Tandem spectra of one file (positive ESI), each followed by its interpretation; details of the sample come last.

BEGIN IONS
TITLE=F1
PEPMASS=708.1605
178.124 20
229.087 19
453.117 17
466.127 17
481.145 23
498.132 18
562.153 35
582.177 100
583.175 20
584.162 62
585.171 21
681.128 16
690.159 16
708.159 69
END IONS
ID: No annotation. Retention 9.6 min.

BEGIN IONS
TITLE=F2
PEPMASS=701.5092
107.076 7
121.027 11
155.016 9
184.082 7
421.273 8 C21H42O6P+
467.131 7
573.482 48
574.493 19 C37H66O4+•
575.501 100 C37H67O4+
576.504 37
577.512 14
578.490 8
698.428 8
699.432 10
END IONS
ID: Tentatively 1-palmitoyl-2-linoleoyl-glycero-3-phosphoethanol, CCCCCC=CCC=CCCCCCCCC(=O)OC(COC(=O)CCCCCCCCCCCCCCC)COP(=O)(O)OCC or a related isomer (C39H73O8P, [M+H]+). Estimated probability 0.52. Retention 9.1 min.
Ranked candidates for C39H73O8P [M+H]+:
- 1-palmitoyl-2-linoleoyl-glycero-3-phosphoethanol, CCCCCC=CCC=CCCCCCCCC(=O)OC(COC(=O)CCCCCCCCCCCCCCC)COP(=O)(O)OCC, p=0.32
- CCCCCCCC=CCCCCCCCC(=O)OCC(COP(=O)(O)OCC)OC(=O)CCCCCCCC=CCCCCCCC, p=0.03
- none of these, p=0.65

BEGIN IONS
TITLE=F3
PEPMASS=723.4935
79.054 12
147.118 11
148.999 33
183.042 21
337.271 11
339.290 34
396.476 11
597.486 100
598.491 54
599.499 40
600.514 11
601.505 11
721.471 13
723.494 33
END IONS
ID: Tentative composition C41H72O8P+. This scan alone may not settle the call. Retention 8.9 min.

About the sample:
Organism or sample type: Citrus sinensis
Acquired on: maXis 4G
Preparation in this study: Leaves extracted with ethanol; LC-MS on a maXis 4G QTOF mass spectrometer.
Material: leaf
Extract: ethanol
Method: maXis 4G LC-MS
Title: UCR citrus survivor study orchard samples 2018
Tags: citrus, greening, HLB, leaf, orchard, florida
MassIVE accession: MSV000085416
